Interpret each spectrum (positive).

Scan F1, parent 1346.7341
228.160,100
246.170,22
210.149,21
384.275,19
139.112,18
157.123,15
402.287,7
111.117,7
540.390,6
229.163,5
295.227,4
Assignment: Small ions: 157.123 C9H17O2+, 139.112 C9H15O+, 111.117 C8H15+. tR 431 s.

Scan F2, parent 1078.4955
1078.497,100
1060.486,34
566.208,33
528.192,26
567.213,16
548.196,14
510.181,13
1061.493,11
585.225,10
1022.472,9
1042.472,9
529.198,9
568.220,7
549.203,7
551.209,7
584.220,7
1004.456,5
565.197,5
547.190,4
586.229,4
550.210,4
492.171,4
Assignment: Losses from the precursor: H2O to 1060.486, 2 H2O to 1042.472. tR 433 s.

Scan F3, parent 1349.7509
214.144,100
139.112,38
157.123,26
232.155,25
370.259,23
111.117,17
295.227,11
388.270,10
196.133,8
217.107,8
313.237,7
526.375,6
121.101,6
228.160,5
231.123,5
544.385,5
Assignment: Small ions: 157.123 C9H17O2+, 139.112 C9H15O+, 121.101 C9H13+, 111.117 C8H15+. tR 433 s.

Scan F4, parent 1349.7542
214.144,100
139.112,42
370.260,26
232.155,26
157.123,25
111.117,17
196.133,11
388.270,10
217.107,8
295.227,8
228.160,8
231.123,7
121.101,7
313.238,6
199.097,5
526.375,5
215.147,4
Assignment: Small ions: 157.123 C9H17O2+, 139.112 C9H15O+, 121.101 C9H13+, 111.117 C8H15+. tR 433 s.

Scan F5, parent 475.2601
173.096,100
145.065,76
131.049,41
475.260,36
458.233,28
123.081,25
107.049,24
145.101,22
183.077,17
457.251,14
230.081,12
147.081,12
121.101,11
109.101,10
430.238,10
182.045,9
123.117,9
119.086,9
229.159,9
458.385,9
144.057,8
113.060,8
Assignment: Ion formula probably C29H35N2O4+. Confidence 0.75. tR 436 s.
Annotated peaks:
  475.260: C29H35N2O4+ (precursor)
  458.233: C29H32NO4+ (loss of NH3)
  430.238: C28H32NO3+ (loss of CH3NO)
  230.081: C13H12NO3+
  229.159: C16H21O+
  183.077: C8H11N2O3+
  182.045: C8H8NO4+
  173.096: C12H13O+
  147.081: C10H11O+
  145.101: C11H13+
  145.065: C10H9O+
  131.049: C9H7O+
  123.117: C9H15+
  123.081: C8H11O+
  121.101: C9H13+
  119.086: C9H11+
  113.060: C6H9O2+
  109.101: C8H13+
  107.049: C7H7O+

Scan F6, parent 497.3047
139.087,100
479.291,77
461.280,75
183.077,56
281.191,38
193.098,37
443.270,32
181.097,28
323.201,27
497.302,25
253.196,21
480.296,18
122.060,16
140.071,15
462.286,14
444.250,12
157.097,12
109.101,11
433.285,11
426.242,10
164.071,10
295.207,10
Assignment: Small ions: 157.097 C7H13N2O2+, 140.071 C7H10NO2+, 139.087 C7H11N2O+, 122.060 C7H8NO+, 109.101 C8H13+. tR 439 s.

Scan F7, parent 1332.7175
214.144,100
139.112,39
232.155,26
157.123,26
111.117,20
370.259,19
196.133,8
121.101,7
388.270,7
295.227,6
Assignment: Small ions: 157.123 C9H17O2+, 139.112 C9H15O+, 121.101 C9H13+, 111.117 C8H15+. tR 441 s.

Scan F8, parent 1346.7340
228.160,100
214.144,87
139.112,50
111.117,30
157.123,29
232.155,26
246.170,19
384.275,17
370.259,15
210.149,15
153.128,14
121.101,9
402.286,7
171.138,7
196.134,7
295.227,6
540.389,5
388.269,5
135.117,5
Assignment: Small ions: 171.138 C10H19O2+, 157.123 C9H17O2+, 153.128 C10H17O+, 139.112 C9H15O+, 121.101 C9H13+, 111.117 C8H15+. tR 441 s.

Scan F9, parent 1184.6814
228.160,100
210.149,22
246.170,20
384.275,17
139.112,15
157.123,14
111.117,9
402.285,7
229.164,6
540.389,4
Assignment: Ion formula probably C58H103O24+. What was isolated is the M+1 isotope of that ion. tR 447 s.

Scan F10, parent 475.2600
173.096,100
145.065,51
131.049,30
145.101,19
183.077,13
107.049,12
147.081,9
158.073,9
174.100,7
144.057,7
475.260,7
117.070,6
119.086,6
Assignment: Ion formula probably C29H35N2O4+. Confidence 0.75. tR 449 s.
Annotated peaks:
  475.260: C29H35N2O4+ (precursor)
  183.077: C8H11N2O3+
  173.096: C12H13O+
  147.081: C10H11O+
  145.101: C11H13+
  145.065: C10H9O+
  131.049: C9H7O+
  119.086: C9H11+
  117.070: C9H9+
  107.049: C7H7O+

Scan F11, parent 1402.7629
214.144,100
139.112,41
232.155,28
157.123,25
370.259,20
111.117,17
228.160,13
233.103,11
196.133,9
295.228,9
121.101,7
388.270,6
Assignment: Small ions: 157.123 C9H17O2+, 139.112 C9H15O+, 121.101 C9H13+, 111.117 C8H15+. tR 450 s.

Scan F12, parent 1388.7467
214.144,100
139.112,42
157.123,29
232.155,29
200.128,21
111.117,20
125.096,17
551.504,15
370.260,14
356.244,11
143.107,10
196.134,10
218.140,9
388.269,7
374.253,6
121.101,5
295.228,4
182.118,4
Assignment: Small ions: 157.123 C9H17O2+, 143.107 C8H15O2+, 139.112 C9H15O+, 125.096 C8H13O+, 121.101 C9H13+, 111.117 C8H15+. tR 453 s.

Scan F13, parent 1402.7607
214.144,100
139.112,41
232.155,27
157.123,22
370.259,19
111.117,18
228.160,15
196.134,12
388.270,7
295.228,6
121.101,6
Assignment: Small ions: 157.123 C9H17O2+, 139.112 C9H15O+, 121.101 C9H13+, 111.117 C8H15+. tR 454 s.

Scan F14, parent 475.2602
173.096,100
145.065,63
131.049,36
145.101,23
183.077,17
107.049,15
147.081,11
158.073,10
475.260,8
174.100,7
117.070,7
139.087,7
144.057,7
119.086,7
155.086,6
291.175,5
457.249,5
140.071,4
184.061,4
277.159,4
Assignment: Ion formula probably C29H35N2O4+. Confidence 0.75. tR 455 s.
Annotated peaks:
  475.260: C29H35N2O4+ (precursor)
  457.249: C29H33N2O3+ (loss of H2O)
  291.175: C21H23O+
  277.159: C20H21O+
  184.061: C8H10NO4+
  183.077: C8H11N2O3+
  173.096: C12H13O+
  155.086: C12H11+
  147.081: C10H11O+
  145.101: C11H13+
  145.065: C10H9O+
  140.071: C7H10NO2+
  139.087: C7H11N2O+
  131.049: C9H7O+
  119.086: C9H11+
  117.070: C9H9+
  107.049: C7H7O+

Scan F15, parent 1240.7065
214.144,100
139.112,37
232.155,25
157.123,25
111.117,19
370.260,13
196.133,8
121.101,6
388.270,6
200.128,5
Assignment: Small ions: 157.123 C9H17O2+, 139.112 C9H15O+, 121.101 C9H13+, 111.117 C8H15+. tR 457 s.

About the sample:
Sample origin: Lysobacter sp. YR284
MS platform: Q Exactive
Preparation in this study: Culture supernatant dried, extracted with methanol:water 1:1; reverse phase C18 LC-MS/MS on Q Exactive, positive electrospray ionization.
This injection: medium: R2A; strain: Lysobacter sp. YR284; extract: methanol-water (1:1); material: culture supernatant; method: C18 reverse phase, positive mode, Q Exactive
Title: Populus trees 153 microbial isolates
Repository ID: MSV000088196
